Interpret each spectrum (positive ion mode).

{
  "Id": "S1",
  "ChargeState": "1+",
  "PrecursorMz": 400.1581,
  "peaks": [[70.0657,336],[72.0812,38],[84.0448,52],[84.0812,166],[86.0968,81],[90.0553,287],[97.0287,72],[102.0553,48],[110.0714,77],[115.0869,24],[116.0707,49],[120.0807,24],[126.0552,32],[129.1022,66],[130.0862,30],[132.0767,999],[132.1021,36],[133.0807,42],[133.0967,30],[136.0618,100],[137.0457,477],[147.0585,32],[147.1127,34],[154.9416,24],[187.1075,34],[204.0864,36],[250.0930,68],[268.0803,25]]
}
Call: By mass alone: 110.0714 C5H8N3+, 90.0553 C3H8NO2+, 86.0968 C5H12N+, 84.0812 C5H10N+, 70.0657 C4H8N+. Often a marker: 84.0812 (lysine or pipecolate immonium), 70.0657 (proline immonium); isomers are possible. No formula scored well. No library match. Retention time: 27 s.

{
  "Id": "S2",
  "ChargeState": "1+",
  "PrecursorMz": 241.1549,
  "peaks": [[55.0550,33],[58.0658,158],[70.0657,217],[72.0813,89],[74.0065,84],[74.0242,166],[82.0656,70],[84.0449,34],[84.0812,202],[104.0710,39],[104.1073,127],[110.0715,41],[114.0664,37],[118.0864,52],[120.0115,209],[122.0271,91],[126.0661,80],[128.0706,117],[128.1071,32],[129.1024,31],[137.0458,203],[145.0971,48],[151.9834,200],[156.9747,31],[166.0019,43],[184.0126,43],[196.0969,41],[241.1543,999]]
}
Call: Mass differences fit C2H7N to 196.0969. Best ion formula, uncertain: C12H21N2O3+. This scan alone may not settle the call. Retention time: 22 s.

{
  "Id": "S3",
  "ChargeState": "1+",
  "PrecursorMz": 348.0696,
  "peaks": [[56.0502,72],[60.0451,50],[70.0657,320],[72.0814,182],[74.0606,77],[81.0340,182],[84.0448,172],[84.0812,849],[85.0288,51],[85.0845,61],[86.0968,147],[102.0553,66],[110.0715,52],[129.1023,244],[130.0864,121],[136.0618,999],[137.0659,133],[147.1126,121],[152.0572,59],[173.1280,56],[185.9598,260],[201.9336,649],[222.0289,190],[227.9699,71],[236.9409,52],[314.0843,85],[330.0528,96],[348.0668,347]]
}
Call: Tentatively 3'-AMP, Nc1ncnc2c1ncn2C1OC(CO)C(OP(=O)(O)O)C1O or a related isomer (C10H14N5O7P, [M+H]+). This scan alone may not settle the call. Retention time: 22 s.
Structure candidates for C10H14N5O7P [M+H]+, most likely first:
- 2'-Adenylic acid, Nc1ncnc2c1ncn2C1OC(CO)C(O)C1OP(=O)(O)O (21%)
- 3'-AMP, Nc1ncnc2c1ncn2C1OC(CO)C(OP(=O)(O)O)C1O (9%)
- none of these (70%)

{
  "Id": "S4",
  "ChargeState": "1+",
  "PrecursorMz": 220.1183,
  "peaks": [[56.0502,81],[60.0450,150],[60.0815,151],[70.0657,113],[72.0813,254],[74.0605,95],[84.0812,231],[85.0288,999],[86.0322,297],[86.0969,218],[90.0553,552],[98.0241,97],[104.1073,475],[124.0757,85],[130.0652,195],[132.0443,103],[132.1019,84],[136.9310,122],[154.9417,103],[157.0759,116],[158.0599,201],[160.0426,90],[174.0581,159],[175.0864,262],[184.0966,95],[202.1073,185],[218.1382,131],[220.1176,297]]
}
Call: Mass differences fit H2O to 202.1073. Main product ions: 90.0553 C3H8NO2+, 85.0288 C4H5O2+. Tentatively pantothenic acid, CC(C)(CO)C(O)C(=O)NCCC(=O)O (C9H17NO5, [M+H]+). Retention time: 29 s.
Structure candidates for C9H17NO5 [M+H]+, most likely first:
- pantothenic acid, CC(C)(CO)C(O)C(=O)NCCC(=O)O (63%)
- CC(C)(CO)C(O)C(=O)OCCC(N)=O (8%)
- 3-[(2,4-dihydroxy-4-methylpentanoyl)amino]propanoic acid, CC(C)(O)CC(O)C(=O)NCCC(=O)O (6%)
- 3-[(3,5-dihydroxy-3-methylpentanoyl)amino]propanoic acid, CC(O)(CCO)CC(=O)NCCC(=O)O (3%)
- none of these (20%)

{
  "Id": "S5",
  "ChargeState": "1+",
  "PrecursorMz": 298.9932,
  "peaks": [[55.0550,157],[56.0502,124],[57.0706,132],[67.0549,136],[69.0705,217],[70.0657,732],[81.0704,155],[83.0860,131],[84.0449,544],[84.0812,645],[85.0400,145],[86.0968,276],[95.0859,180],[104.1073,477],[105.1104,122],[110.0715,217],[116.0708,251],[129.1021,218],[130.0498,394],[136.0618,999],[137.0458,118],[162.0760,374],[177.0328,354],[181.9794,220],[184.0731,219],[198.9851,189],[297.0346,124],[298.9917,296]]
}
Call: By mass alone: 86.0968 C5H12N+, 84.0812 C5H10N+, 84.0449 C4H6NO+, 70.0657 C4H8N+, 69.0705 C5H9+. Often a marker: 84.0812 (lysine or pipecolate immonium), 84.0449 (glutamate or glutamine fragment), 70.0657 (proline immonium); isomers are possible. No formula scored well. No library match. Retention time: 23 s.

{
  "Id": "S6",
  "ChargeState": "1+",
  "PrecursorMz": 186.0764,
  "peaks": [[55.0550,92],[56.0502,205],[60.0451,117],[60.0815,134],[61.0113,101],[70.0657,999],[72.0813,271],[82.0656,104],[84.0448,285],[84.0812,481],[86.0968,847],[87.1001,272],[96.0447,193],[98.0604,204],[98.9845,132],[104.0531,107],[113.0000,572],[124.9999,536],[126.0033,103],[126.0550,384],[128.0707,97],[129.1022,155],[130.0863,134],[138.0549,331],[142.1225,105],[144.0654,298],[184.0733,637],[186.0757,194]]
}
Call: Mass differences fit C2H2O to 144.0654, C2H4O2 to 126.0550. By mass alone: 144.0654 C6H10NO3+, 84.0812 C5H10N+, 84.0448 C4H6NO+, 72.0813 C4H10N+, 70.0657 C4H8N+. Often a marker: 84.0812 (lysine or pipecolate immonium), 84.0448 (glutamate or glutamine fragment), 70.0657 (proline immonium); isomers are possible. No formula scored well. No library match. Retention time: 27 s.

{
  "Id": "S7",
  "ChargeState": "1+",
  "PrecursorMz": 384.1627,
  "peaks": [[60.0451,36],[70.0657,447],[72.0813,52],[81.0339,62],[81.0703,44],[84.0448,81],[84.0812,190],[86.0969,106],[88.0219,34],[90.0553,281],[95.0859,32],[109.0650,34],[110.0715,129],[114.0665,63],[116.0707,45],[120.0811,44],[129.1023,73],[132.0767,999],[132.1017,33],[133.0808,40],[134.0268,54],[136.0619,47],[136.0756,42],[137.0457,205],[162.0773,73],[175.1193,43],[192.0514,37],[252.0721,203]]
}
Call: By mass alone: 110.0715 C5H8N3+, 90.0553 C3H8NO2+, 86.0969 C5H12N+, 84.0812 C5H10N+, 70.0657 C4H8N+. Often a marker: 84.0812 (lysine or pipecolate immonium), 70.0657 (proline immonium); isomers are possible. No formula scored well. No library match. Retention time: 29 s.

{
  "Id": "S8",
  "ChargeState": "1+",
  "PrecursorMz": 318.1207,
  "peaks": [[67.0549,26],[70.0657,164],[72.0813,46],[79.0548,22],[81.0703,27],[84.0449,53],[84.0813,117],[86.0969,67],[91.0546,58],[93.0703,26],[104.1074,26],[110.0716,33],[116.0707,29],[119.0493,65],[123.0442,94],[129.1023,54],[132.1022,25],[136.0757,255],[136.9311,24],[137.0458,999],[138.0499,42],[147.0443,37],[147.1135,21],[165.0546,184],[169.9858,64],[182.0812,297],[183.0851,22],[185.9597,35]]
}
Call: By mass alone: 91.0546 C7H7+, 86.0969 C5H12N+, 84.0813 C5H10N+, 84.0449 C4H6NO+, 70.0657 C4H8N+. Often a marker: 70.0657 (proline immonium); isomers are possible. No formula scored well. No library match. Retention time: 22 s.

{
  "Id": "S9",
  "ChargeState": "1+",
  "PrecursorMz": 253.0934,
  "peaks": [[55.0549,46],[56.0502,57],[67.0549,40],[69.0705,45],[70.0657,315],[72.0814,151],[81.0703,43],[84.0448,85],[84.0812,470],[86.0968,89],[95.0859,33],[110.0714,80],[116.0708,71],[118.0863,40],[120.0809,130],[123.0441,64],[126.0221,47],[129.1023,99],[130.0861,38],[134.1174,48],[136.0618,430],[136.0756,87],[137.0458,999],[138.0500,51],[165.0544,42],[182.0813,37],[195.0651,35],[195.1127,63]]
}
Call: Tentatively Deoxyinosine, O=c1[nH]cnc2c1ncn2C1CC(O)C(CO)O1 or a related isomer (C10H12N4O4, [M+H]+). Retention time: 28 s.
Structure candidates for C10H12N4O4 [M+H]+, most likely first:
- Deoxyinosine, O=c1[nH]cnc2c1ncn2C1CC(O)C(CO)O1 (13%)
- none of these (87%)

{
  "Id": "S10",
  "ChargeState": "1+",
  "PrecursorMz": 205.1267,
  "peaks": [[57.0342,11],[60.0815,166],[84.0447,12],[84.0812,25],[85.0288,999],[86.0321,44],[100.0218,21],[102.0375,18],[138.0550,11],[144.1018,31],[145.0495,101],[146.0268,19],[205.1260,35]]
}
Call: Composition C9H18NO4+; not identified further. Class: Carboxylic acids and derivatives. What was isolated is the M+1 isotope of that ion. Retention time: 24 s.

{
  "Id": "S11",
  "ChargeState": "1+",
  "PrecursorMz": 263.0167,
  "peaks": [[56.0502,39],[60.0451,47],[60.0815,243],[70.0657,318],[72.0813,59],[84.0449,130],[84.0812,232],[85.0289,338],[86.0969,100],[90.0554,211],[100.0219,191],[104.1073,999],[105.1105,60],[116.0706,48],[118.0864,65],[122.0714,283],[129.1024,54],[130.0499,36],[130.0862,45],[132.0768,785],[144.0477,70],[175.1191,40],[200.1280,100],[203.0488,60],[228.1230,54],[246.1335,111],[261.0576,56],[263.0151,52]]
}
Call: By mass alone: 85.0289 C4H5O2+, 84.0449 C4H6NO+, 60.0815 C3H10N+. Often a marker: 85.0289 (the acylcarnitine marker); isomers are possible. No formula scored well. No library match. Retention time: 21 s.

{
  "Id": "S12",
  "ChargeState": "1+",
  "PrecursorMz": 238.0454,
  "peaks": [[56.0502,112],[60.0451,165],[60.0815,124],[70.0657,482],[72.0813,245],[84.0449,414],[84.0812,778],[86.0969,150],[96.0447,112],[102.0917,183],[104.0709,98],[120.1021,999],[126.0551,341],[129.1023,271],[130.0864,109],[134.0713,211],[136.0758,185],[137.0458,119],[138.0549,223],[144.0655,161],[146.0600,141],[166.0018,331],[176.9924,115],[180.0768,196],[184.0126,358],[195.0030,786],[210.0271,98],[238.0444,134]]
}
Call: Best ion formula, uncertain: C5H14NNaO6P+. The call may need more than this one scan. Retention time: 22 s.
Structure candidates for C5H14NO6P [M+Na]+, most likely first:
- glycerol-3-phosphoethanolamine, NCCOP(=O)(O)OCC(O)CO (44%)
- none of these (56%)

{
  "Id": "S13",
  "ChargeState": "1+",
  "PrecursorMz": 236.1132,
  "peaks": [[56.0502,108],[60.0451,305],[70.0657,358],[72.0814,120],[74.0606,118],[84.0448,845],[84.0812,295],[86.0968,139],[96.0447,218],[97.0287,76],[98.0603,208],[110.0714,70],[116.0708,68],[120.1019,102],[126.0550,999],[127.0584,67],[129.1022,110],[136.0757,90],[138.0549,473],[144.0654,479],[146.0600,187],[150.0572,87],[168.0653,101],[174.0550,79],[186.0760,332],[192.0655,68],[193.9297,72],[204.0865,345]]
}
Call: Mass differences fit CH4O to 204.0865, C6H10O5 to 74.0606, C6H12O6 to 56.0502. Peaks explained: 204.0865 C8H14NO5+, 144.0654 C6H10NO3+, 138.0549 C7H8NO2+, 126.0550 C6H8NO2+, 84.0448 C4H6NO+, 70.0657 C4H8N+. Tentatively Methyl 2-acetamido-2-deoxy-glucopyranoside, COC1OC(CO)C(O)C(O)C1NC(C)=O or a related isomer (C9H17NO6, [M+H]+). Class: Organooxygen compounds. Retention time: 26 s.
Structure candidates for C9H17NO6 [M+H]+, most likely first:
- Methyl 2-acetamido-2-deoxy-glucopyranoside, COC1OC(CO)C(O)C(O)C1NC(C)=O (20%)
- COC1C(O)C(CO)OC(O)C1NC(C)=O (3%)
- none of these (77%)

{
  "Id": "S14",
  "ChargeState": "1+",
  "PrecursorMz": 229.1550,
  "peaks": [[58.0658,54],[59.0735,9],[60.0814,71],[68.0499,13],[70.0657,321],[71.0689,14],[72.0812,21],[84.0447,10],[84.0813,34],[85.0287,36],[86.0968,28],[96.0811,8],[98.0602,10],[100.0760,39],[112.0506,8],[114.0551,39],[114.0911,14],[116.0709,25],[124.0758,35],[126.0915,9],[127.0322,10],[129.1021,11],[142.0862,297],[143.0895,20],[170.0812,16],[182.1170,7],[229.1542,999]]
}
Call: Tentatively Tmap, CC(C(=O)N1CCCC1C(=O)[O-])[N+](C)(C)C (C11H21N2O3, [M]+). Class: Carboxylic acids and derivatives. Retention time: 30 s.
Structure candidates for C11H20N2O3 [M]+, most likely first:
- Tmap, CC(C(=O)N1CCCC1C(=O)[O-])[N+](C)(C)C (69%)
- none of these (31%)

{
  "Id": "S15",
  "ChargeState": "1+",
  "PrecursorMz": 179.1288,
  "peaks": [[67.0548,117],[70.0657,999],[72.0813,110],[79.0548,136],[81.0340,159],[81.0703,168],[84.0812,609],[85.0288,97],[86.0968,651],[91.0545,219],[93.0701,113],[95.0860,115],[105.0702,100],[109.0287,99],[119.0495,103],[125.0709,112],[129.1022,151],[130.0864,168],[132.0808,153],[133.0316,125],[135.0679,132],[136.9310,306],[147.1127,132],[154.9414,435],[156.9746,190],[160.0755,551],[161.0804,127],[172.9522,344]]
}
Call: Best ion formula, uncertain: C9H15N4+. The call may need more than this one scan. Retention time: 31 s.

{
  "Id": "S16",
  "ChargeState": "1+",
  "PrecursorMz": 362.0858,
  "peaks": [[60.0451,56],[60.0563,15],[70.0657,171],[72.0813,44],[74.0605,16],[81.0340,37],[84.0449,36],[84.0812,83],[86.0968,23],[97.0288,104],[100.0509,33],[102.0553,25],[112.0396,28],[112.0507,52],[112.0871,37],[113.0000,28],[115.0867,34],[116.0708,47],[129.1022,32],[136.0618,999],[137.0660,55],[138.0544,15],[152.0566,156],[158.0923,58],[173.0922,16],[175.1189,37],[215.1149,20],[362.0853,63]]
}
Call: Peaks explained: 158.0923 C6H12N3O2+, 136.0618 C5H6N5+, 97.0288 C5H5O2+, 84.0812 C5H10N+, 70.0657 C4H8N+, 60.0451 C2H6NO+. Likely formula C11H16N5O7P ([M+H]+, ion C11H17N5O7P+). Retention time: 24 s.
Structure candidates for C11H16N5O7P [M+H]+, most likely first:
- COP(=O)(O)OCC1OC(n2cnc3c(N)ncnc32)C(O)C1O (30%)
- 2'-O-methyladenosine 5'-monophosphate, COC1C(O)C(COP(=O)(O)O)OC1n1cnc2c(N)ncnc21 (6%)
- none of these (64%)

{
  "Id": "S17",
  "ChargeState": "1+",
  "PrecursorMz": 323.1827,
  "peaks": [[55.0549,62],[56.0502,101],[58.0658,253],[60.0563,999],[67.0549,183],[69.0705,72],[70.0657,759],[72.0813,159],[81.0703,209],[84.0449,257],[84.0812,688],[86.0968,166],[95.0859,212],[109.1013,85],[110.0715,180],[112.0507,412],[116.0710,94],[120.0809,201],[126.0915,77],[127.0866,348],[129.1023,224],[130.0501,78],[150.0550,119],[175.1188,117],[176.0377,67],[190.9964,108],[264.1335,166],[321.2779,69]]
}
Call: By mass alone: 112.0507 C4H6N3O+, 84.0812 C5H10N+, 84.0449 C4H6NO+, 70.0657 C4H8N+, 58.0658 C3H8N+. Often a marker: 84.0812 (lysine or pipecolate immonium), 84.0449 (glutamate or glutamine fragment), 70.0657 (proline immonium); isomers are possible. Candidate ion formulas, none certain: C14H23N6O3+, score 0.18. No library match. Retention time: 28 s.

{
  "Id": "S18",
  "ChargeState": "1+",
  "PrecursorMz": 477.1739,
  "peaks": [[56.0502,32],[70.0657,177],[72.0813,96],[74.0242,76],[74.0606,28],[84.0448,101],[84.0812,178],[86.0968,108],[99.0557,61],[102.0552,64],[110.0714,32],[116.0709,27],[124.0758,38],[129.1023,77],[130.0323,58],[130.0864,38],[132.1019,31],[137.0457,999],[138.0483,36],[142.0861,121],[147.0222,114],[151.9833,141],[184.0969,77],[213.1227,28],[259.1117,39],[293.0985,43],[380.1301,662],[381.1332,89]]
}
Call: By mass alone: 86.0968 C5H12N+, 84.0812 C5H10N+, 84.0448 C4H6NO+, 72.0813 C4H10N+, 70.0657 C4H8N+. Often a marker: 84.0812 (lysine or pipecolate immonium), 70.0657 (proline immonium); isomers are possible. No formula scored well. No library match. Retention time: 28 s.

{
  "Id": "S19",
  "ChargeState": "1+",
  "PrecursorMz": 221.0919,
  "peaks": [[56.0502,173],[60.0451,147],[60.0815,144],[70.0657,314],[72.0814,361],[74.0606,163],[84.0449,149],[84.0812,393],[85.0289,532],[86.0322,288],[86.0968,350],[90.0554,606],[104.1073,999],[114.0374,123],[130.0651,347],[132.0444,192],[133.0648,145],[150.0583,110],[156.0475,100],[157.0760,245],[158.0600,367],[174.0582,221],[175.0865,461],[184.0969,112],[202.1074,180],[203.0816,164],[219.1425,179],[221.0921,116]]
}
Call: Mass differences fit H2O to 203.0816, CH2O2 to 175.0865, CH2O2 + H2O to 157.0760. Best ion formula, uncertain: C11H13N2O3+. Retention time: 29 s.

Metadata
Species: Mus musculus
Acquired on: Q Exactive Plus
Health: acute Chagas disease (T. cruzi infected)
Material: large intestine tissue
Time: 10 days of treatment
Treatment: benznidazole
Intestine segment position: B
Dataset: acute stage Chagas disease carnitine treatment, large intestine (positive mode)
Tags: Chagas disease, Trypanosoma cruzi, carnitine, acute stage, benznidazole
